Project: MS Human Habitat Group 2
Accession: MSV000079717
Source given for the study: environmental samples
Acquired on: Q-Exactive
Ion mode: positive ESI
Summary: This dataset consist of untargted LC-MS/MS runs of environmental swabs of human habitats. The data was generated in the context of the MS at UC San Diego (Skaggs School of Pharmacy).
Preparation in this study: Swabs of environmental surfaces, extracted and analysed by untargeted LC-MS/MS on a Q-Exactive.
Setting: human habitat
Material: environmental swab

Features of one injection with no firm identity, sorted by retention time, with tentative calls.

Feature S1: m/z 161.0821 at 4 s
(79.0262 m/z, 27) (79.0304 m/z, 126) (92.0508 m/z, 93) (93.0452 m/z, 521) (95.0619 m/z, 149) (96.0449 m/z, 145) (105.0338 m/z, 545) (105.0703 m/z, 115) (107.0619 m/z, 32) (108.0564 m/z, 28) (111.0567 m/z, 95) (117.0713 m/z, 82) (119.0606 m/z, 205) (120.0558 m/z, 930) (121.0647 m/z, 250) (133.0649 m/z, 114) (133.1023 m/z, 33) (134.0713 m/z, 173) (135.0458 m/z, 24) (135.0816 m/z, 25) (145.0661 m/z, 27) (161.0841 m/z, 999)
Precursor loses HCN to 134.0713. Low-mass fragments fit 134.0713 C7H8N3+, 120.0558 C6H6N3+, 119.0606 C7H7N2+, 105.0703 C8H9+, 96.0449 C5H6NO+, 93.0452 C5H5N2+.

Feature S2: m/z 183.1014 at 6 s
(81.0705 m/z, 363)[C6H9+] (83.0869 m/z, 185) (93.0706 m/z, 297)[C7H9+ (loss of C3H6O3)] (95.0496 m/z, 901)[C6H7O+ (loss of C4H8O2)] (95.0860 m/z, 477)[C7H11+ (loss of C3H4O3)] (97.0653 m/z, 265)[C6H9O+ (loss of C4H6O2)] (99.0444 m/z, 294)[C5H7O2+ (loss of C5H8O)] (105.0339 m/z, 999)[C7H5O+ (loss of C3H10O2)] (109.1014 m/z, 276)[C8H13+ (loss of C2H2O3)] (123.0443 m/z, 737)[C7H7O2+ (loss of C3H8O)] (123.0806 m/z, 412)[C8H11O+ (loss of C2H4O2)] (123.1184 m/z, 195) (125.0599 m/z, 756)[C7H9O2+ (loss of C3H6O)] (137.0978 m/z, 290) (153.0185 m/z, 293) (153.0567 m/z, 576) (154.0646 m/z, 193) (155.0724 m/z, 307) (157.0497 m/z, 303) (165.0913 m/z, 450)[C10H13O2+ (loss of H2O)] (170.0576 m/z, 276) (183.1040 m/z, 191)
C10H15O3+; most likely C10H14O3 as [M+H]+. No structure assigned.

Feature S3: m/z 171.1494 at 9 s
(79.0554 m/z, 41) (81.0704 m/z, 67)[C6H9+ (loss of C3H10N2O)] (83.0504 m/z, 61) (83.0861 m/z, 163)[C6H11+ (loss of C3H8N2O)] (85.0298 m/z, 40) (89.0715 m/z, 673)[C3H9N2O+ (loss of C6H10)] (93.0714 m/z, 54) (95.0869 m/z, 55) (97.0661 m/z, 54) (97.1018 m/z, 76)[C7H13+ (loss of C2H6N2O)] (99.0455 m/z, 42) (107.0871 m/z, 69) (109.0659 m/z, 22) (109.1023 m/z, 28) (111.0443 m/z, 81) (111.0820 m/z, 44) (113.0250 m/z, 58) (125.0977 m/z, 44) (135.1183 m/z, 38) (153.0933 m/z, 44) (153.1289 m/z, 37) (171.1492 m/z, 999)[C9H19N2O+ (precursor)]
C9H19N2O+; most likely C9H18N2O as [M+H]+. No structure assigned.
Candidates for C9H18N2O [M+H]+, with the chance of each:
3-Cyclohexyl-1,1-dimethylurea, CN(C)C(=O)NC1CCCCC1, p=0.24
1-Cyclohexyl-3-ethylurea, CCNC(=O)NC1CCCCC1, p=0.05
none of these, p=0.71

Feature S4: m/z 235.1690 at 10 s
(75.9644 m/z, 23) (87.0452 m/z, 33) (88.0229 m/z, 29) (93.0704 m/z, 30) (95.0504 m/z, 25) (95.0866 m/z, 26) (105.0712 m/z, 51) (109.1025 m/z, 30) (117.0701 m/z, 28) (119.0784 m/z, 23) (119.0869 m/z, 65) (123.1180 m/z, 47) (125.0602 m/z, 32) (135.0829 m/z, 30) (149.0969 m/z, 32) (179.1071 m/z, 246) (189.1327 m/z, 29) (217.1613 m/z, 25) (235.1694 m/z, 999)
Likely 3,5-Ditert-butyl-4-hydroxybenzaldehyde, CC(C)(C)c1cc(C=O)cc(C(C)(C)C)c1O (C15H22O2, [M+H]+).

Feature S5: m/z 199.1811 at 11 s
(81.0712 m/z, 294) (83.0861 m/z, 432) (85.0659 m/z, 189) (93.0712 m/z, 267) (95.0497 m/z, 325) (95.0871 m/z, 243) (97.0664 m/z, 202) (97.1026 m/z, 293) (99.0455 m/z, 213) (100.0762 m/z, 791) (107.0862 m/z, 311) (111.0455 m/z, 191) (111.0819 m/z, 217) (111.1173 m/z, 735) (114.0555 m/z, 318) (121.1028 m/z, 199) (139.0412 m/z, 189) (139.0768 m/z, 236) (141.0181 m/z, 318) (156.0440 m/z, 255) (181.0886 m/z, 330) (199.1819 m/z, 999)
Best ion formula, uncertain: C11H23N2O+. Another ion of the same compound would help confirm this.

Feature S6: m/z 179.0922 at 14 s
(79.0555 m/z, 61) (81.0712 m/z, 73) (91.0554 m/z, 60) (95.0508 m/z, 90) (95.0619 m/z, 250) (95.0863 m/z, 95) (105.0339 m/z, 330) (107.0870 m/z, 84) (109.1025 m/z, 59) (119.0507 m/z, 60) (119.0872 m/z, 86) (121.0665 m/z, 92) (121.1027 m/z, 56) (123.0456 m/z, 78) (133.1026 m/z, 55) (135.0821 m/z, 125) (137.0609 m/z, 56) (137.0822 m/z, 999)[C6H9N4+ (loss of C2H2O)] (147.0441 m/z, 191) (161.0978 m/z, 63) (163.0776 m/z, 60) (179.0952 m/z, 119)
Best ion formula, uncertain: C8H11N4O+. A better scan would help confirm this.

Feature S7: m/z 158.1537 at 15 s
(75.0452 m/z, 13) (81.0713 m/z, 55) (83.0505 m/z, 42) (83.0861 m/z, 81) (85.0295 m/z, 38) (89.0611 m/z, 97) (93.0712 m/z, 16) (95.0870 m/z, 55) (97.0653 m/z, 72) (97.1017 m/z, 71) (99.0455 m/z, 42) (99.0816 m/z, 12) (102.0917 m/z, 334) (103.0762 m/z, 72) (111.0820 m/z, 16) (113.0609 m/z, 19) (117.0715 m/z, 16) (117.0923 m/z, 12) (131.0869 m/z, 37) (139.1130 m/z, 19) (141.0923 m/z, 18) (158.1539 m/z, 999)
C9H20NO+; most likely C9H19NO as [M+H]+. No structure assigned.

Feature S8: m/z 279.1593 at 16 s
(91.0584 m/z, 22) (149.0233 m/z, 999)[C8H5O3+] (150.0287 m/z, 72) (167.0363 m/z, 66) (267.0026 m/z, 29)
[M+H]+ of C16H22O4; a weak lead is Dibutyl phthalate, CCCCOC(=O)c1ccccc1C(=O)OCCCC or something close to it. A better scan would help confirm this.
Candidates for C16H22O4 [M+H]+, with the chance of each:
Dibutyl phthalate, CCCCOC(=O)c1ccccc1C(=O)OCCCC, p=0.58
Diisobutyl phthalate, CC(C)COC(=O)c1ccccc1C(=O)OCC(C)C, p=0.10
none of these, p=0.32

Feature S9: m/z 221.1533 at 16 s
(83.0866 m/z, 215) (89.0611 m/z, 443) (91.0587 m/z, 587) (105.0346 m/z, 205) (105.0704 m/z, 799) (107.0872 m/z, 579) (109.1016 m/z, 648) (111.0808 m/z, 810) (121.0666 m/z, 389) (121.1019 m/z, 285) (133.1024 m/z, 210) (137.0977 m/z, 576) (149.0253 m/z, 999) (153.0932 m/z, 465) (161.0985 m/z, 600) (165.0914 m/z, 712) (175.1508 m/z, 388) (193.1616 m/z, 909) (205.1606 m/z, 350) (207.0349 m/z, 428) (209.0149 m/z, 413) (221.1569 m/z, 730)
The ion at 111.0808 would be the monomer if this is a proton-bound dimer. Precursor loses C4H8 to 165.0914. Low-mass fragments fit 121.1019 C9H13+, 111.0808 C7H11O+, 109.1016 C8H13+, 105.0704 C8H9+.

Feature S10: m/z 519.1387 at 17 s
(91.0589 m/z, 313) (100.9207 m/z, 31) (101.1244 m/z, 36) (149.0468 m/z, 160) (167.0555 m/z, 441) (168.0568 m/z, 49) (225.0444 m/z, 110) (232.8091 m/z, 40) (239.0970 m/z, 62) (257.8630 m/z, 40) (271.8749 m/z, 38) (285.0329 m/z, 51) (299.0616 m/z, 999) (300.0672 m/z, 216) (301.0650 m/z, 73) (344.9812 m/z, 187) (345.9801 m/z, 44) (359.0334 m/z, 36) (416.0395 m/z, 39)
Likely siloxane background ion.

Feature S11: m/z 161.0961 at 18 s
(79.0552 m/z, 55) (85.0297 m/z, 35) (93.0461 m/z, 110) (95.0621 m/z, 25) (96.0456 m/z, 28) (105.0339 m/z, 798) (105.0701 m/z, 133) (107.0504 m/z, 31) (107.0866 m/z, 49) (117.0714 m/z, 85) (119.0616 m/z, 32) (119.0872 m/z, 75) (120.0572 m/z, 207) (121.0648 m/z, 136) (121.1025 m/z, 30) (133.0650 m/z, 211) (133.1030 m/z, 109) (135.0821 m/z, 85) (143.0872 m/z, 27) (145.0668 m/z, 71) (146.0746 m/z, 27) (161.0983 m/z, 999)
Precursor loses C2H4 to 133.0650, C4H8 to 105.0339. Ranked ion formulas (unconfirmed): C11H13O+ (42% of fragment height). Under C11H13O+: main product ions: 133.0650 C9H9O+, 121.0648 C8H9O+, 107.0866 C8H11+, 105.0701 C8H9+, 105.0339 C7H5O+, 79.0552 C6H7+.

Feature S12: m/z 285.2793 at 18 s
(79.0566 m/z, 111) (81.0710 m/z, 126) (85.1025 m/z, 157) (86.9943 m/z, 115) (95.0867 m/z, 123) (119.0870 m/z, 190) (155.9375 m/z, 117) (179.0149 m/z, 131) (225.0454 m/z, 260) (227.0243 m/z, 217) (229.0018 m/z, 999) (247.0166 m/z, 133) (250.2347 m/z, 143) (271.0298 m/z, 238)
Best ion formula, uncertain: C18H37O2+. Some main peaks are unassigned, so the spectrum may be mixed.

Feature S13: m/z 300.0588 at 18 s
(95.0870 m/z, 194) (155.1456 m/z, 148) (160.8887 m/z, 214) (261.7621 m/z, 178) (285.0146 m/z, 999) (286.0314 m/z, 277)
Likely siloxane background ion. A better scan would help confirm this.

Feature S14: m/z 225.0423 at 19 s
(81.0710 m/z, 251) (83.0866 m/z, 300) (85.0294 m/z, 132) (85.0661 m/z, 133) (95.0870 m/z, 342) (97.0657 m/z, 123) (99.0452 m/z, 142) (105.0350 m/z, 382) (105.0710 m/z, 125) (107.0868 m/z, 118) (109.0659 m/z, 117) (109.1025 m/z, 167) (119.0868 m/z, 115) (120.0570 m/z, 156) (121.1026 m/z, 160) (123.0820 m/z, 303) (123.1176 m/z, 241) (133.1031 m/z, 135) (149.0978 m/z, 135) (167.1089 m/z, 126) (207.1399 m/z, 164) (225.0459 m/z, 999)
Low-mass fragments fit 97.0657 C6H9O+.

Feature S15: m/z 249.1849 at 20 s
(81.0709 m/z, 89)[C6H9+] (93.0711 m/z, 63) (117.0713 m/z, 66) (118.0789 m/z, 93) (120.0585 m/z, 102) (142.9289 m/z, 50) (150.0694 m/z, 258) (152.0491 m/z, 232) (160.1254 m/z, 53) (161.0960 m/z, 999)[C11H13O+ (loss of C5H12O)] (162.1011 m/z, 116) (177.0930 m/z, 55) (228.2832 m/z, 54)
Best ion formula, uncertain: C16H25O2+. The call may need more than this one scan.

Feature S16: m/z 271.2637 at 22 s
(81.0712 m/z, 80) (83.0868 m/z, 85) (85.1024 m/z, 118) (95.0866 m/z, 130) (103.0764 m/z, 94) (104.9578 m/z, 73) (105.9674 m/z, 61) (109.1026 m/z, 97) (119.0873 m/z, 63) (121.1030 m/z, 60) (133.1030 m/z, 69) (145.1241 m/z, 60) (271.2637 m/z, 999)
C17H35O2+; most likely C17H34O2 as [M+H]+. No structure assigned.

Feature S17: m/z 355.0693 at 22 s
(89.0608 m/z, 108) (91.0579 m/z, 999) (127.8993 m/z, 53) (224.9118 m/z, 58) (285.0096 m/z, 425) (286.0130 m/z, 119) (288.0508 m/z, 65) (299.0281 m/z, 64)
Likely siloxane background ion. A better scan would help confirm this.

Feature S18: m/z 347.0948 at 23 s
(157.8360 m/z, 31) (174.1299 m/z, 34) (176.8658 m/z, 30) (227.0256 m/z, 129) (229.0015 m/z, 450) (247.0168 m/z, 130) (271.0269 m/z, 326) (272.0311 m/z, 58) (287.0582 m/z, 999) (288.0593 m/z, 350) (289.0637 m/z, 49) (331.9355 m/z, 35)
Best ion formula, uncertain: C12H20NaO10+. Another ion of the same compound would help confirm this. Some main peaks are unassigned, so the spectrum may be mixed.

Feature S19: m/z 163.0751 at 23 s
(81.0713 m/z, 61) (93.0712 m/z, 56) (95.0506 m/z, 59) (95.0869 m/z, 49) (105.0339 m/z, 999)[C7H5O+ (loss of C3H6O)] (105.0713 m/z, 41) (106.0383 m/z, 58) (107.0505 m/z, 41) (107.0872 m/z, 65) (109.0661 m/z, 24) (117.0716 m/z, 69) (119.0872 m/z, 49) (121.0652 m/z, 92)[C8H9O+ (loss of C2H2O)] (123.0808 m/z, 73) (133.0297 m/z, 24) (135.0455 m/z, 36) (135.0824 m/z, 66) (135.1182 m/z, 36) (137.0612 m/z, 24) (145.0667 m/z, 67) (147.0820 m/z, 48) (163.0753 m/z, 325)[C10H11O2+ (precursor)]
C10H11O2+; most likely C10H10O2 as [M+H]+. No structure assigned. A better scan would help confirm this.
Candidates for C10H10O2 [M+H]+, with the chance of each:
Allyl benzoate, C=CCOC(=O)c1ccccc1, p=0.41
Benzoylacetone, CC(=O)CC(=O)c1ccccc1, p=0.13
cyclopropyl benzoate, O=C(OC1CC1)c1ccccc1, p=0.10
none of these, p=0.36

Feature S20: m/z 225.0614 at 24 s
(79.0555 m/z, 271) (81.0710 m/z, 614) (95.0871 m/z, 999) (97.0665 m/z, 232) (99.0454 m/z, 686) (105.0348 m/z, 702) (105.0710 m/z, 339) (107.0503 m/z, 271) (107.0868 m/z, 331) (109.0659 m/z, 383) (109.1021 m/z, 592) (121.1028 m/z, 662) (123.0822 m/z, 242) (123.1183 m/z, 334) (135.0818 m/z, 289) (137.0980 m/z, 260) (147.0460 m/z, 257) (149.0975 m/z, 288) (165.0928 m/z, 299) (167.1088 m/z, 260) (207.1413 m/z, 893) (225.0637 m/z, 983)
No annotation.

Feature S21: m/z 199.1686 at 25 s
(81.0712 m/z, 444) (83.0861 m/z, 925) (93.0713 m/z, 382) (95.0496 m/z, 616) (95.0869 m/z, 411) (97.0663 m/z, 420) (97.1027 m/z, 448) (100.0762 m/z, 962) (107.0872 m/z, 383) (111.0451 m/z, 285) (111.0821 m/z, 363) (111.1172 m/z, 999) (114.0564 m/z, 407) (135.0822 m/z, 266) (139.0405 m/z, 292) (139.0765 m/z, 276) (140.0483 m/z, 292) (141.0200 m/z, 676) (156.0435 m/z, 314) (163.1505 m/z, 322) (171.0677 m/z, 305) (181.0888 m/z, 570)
Ion formula C12H23O2+; adduct and structure open.

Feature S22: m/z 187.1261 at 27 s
(81.0712 m/z, 52) (83.0862 m/z, 223)[C6H11+ from *C1CCCCC1] (85.0297 m/z, 40) (88.0221 m/z, 999)[C3H6NS+ (loss of C6H13N)] (95.0868 m/z, 49) (97.0664 m/z, 28) (99.0452 m/z, 35) (101.0612 m/z, 126) (105.0711 m/z, 37) (107.0867 m/z, 30) (109.0663 m/z, 36) (109.1023 m/z, 40) (111.0456 m/z, 104) (113.0245 m/z, 33) (115.0403 m/z, 30) (123.0816 m/z, 40) (127.0406 m/z, 98) (129.0562 m/z, 42) (141.0923 m/z, 39) (142.0701 m/z, 47) (145.1033 m/z, 100) (187.1265 m/z, 532)[C9H19N2S+ (precursor)]
Likely 3-cyclohexyl-1,1-dimethylthiourea, CN(C)C(=S)NC1CCCCC1 (C9H18N2S, [M+H]+). A better scan would help confirm this.
Candidates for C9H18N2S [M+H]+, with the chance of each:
3-cyclohexyl-1,1-dimethylthiourea, CN(C)C(=S)NC1CCCCC1, p=0.71
none of these, p=0.29
